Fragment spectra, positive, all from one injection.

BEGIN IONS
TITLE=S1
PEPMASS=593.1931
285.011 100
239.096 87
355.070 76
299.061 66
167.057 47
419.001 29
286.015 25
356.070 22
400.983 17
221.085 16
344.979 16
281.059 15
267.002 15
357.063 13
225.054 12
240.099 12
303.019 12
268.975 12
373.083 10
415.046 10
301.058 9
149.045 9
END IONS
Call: Reads as siloxane background ion. (p = 0.95). It comes off at 11.5 min.

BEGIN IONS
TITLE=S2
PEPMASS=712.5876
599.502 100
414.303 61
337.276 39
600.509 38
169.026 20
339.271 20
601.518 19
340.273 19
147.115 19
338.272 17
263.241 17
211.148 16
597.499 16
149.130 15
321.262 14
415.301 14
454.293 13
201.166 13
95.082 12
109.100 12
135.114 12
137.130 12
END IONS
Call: Ion formula probably C45H78NO5+. (p = 0.57). It comes off at 13.7 min.
Peaks:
- m/z 601.518 C39H69O4+
- m/z 600.509 C42H66NO+
- m/z 599.502 C39H67O4+
- m/z 597.499 C43H65O+
- m/z 414.303 C26H40NO3+
- m/z 339.271 C24H35O+
- m/z 338.272 C20H36NO3+
- m/z 321.262 C17H37O5+
- m/z 211.148 C16H19+
- m/z 201.166 C15H21+
- m/z 147.115 C11H15+
- m/z 109.100 C8H13+

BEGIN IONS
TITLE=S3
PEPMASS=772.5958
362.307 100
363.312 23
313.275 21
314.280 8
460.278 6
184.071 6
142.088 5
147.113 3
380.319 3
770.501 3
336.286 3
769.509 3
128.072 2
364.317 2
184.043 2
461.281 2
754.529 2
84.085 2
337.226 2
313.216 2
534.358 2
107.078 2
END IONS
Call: Ion C43H83NO8P+, likely [M+H]+ of C43H82NO8P; structure open. (p = 0.75). It comes off at 11.8 min.
Peaks:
- m/z 460.278 C23H43NO6P+
- m/z 362.307 C23H40NO2+
- m/z 313.275 C19H37O3+
- m/z 142.088 C7H12NO2+
Chance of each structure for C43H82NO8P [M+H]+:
- CCCCCC=CCC=CCCCCCCCCCCCC(=O)NCCOP(=O)(O)OCC(O)COC(=O)CCCCCCCCCCCCCCC (0.24)
- CCCCCC=CCC=CCCCCCCCCCC(=O)NCCOP(=O)(O)OCC(O)COC(=O)CCCCCCCCCCCCCCCCC (0.08)
- CCCCCC=CCC=CCCCCCCCC(=O)NCCOP(=O)(O)OCC(O)COC(=O)CCCCCCCCCCCCCCCCCCC (0.06)
- something else (0.62)

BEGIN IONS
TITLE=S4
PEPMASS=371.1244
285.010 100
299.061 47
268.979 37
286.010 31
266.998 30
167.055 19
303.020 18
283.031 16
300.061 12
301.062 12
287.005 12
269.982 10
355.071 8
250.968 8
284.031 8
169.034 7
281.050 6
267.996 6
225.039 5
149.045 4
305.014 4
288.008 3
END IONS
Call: Reads as siloxane background ion. (p = 0.95). It comes off at 10.0 min.

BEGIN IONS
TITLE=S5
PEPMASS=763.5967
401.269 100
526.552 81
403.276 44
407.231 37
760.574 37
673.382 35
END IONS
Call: A weak lead: PC 33:1, C41H80NO8P, [M+NH4]+. (p = 0.57). It comes off at 15.1 min.

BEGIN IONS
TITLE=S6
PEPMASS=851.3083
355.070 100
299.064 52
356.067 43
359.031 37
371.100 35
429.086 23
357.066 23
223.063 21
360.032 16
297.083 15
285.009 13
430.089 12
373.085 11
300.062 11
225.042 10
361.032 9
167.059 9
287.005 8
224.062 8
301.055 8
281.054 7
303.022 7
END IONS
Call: Reads as siloxane background ion. (p = 0.95). It comes off at 14.3 min.

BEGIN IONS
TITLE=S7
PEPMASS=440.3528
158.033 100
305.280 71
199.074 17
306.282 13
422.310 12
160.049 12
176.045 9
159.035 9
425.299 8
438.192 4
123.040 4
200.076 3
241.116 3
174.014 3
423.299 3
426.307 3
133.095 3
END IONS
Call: Ion formula probably C27H47NNaO2+. Another ion of the same compound would help confirm this. (p = 0.72). It comes off at 9.9 min.
Peaks:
- m/z 305.280 C19H38NaO+

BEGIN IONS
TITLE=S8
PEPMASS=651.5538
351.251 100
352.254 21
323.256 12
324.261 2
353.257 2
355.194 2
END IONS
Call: Ion formula C38H76NaO6+; adduct and structure open. This scan alone may not settle the call. (p = 0.91). It comes off at 7.1 min.

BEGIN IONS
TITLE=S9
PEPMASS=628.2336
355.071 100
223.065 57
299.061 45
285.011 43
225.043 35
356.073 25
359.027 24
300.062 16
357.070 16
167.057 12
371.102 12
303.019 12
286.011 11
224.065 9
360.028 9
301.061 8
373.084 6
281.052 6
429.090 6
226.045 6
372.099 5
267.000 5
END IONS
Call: Reads as siloxane background ion. (p = 0.95). It comes off at 11.4 min.

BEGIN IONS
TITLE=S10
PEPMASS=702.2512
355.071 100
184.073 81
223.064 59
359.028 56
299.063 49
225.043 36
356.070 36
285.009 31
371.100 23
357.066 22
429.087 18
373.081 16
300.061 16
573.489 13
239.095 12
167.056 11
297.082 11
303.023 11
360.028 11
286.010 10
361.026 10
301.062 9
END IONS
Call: Reads as siloxane background ion. (p = 0.95). It comes off at 12.6 min.

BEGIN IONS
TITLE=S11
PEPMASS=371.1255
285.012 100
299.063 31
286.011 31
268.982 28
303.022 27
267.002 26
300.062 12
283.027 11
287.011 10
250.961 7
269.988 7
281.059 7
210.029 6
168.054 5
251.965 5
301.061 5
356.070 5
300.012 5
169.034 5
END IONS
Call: Reads as siloxane background ion. (p = 0.95). It comes off at 11.4 min.

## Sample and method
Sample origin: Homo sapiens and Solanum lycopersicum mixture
Mass spectrometer: maXis
Run details: extract: 70/30 methanol/water, SPE Oasis HLB; serum percent: 25; material: mixture of human serum (NIST SRM 1950), human fecal extracts and tomato seedling extract
Dataset: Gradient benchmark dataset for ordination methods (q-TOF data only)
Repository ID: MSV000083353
